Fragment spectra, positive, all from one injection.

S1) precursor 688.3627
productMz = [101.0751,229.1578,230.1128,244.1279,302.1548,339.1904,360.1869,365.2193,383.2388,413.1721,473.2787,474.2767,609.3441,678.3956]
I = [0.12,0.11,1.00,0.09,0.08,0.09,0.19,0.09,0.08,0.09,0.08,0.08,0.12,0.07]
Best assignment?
Formula: undetermined. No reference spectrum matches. Eluted at 4.4 min.

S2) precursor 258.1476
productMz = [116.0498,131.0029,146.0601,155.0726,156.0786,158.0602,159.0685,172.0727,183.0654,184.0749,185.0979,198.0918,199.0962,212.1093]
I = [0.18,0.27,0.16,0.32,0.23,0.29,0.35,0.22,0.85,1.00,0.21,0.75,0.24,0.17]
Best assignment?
By mass alone: 116.0498 C8H6N+. Formula: undetermined. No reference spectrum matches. Eluted at 5.3 min.

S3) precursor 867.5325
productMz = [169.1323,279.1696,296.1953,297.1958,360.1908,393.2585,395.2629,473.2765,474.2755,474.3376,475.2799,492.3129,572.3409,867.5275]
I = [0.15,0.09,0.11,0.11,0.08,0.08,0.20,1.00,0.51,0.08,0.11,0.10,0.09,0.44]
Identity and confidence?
Ion C45H71N8O9+, likely [M+H]+ of C45H70N8O9; structure open. (p = 0.75). Eluted at 4.6 min.
Fragment ions: 867.5275 C45H71N8O9+ (precursor); 297.1958 C19H25N2O+; 296.1953 C15H26N3O3+; 279.1696 C15H23N2O3+; 169.1323 C9H17N2O+

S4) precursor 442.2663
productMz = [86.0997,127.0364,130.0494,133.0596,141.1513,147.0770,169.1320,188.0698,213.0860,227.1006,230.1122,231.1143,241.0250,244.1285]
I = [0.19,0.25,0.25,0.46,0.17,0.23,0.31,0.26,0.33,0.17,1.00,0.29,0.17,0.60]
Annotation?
Tentative composition C20H36N5O6+. The call may need more than this one scan. (p = 0.66). Eluted at 2.5 min.
Fragment ions: 244.1285 C10H18N3O4+ (C10H18N2O2 lost); 230.1122 C9H16N3O4+; 213.0860 C9H13N2O4+; 188.0698 C11H10NO2+; 169.1320 C9H17N2O+; 147.0770 C5H11N2O3+; 133.0596 C4H9N2O3+; 130.0494 C5H8NO3+

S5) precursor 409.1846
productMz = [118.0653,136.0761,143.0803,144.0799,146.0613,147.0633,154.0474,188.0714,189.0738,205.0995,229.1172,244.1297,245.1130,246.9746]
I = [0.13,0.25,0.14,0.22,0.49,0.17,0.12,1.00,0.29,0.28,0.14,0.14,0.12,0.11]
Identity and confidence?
Ion C22H25N4O4+, likely [M+H]+ of C22H24N4O4; structure open. A better scan would help confirm this. (p = 0.76). Eluted at 2.4 min.
Fragment ions: 244.1297 C10H18N3O4+ (C12H7N lost); 229.1172 C10H17N2O4+ (C12H8N2 lost); 205.0995 C16H13+; 188.0714 C11H10NO2+; 144.0799 C10H10N+; 143.0803 C6H11N2O2+; 136.0761 C8H10NO+; 118.0653 C8H8N+

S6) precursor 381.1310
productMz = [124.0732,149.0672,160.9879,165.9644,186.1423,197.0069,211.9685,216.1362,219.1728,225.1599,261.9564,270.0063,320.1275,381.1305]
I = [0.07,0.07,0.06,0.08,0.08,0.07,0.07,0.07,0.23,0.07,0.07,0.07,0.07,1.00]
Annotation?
Tentative composition C20H22NaO6+. A better scan would help confirm this. Eluted at 6.4 min.

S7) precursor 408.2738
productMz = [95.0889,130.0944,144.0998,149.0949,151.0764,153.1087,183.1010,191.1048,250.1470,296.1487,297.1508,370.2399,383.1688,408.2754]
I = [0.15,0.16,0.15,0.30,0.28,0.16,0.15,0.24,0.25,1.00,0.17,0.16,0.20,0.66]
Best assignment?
Ion C23H38NO5+, likely [M+H]+ of C23H37NO5; structure open. Eluted at 6.9 min.

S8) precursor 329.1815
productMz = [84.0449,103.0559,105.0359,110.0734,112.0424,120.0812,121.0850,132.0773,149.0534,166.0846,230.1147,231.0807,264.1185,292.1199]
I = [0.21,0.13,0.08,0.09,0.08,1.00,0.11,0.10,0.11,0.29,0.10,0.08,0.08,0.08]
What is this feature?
Tentative composition C14H25N4O5+. The call may need more than this one scan. (p = 0.60). Eluted at 0.6 min.
Structure candidates for C14H24N4O5 [M+H]+, most likely first: Asn-Val-Pro, CC(C)C(NC(=O)C(N)CC(N)=O)C(=O)N1CCCC1C(=O)O (25%); not listed (75%)
Fragment ions: 132.0773 C4H10N3O2+ (C10H15NO3 lost); 120.0812 C8H10N+; 84.0449 C4H6NO+

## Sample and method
Organism: Pseudomonas aeruginosa
Mass spectrometer: maXis
Preparation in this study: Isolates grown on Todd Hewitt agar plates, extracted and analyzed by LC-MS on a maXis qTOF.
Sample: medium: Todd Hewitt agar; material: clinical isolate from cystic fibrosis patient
Project: CF Strains Todd Hewitt Agar
Keywords: Cystic fibrosis, bacterial isolates
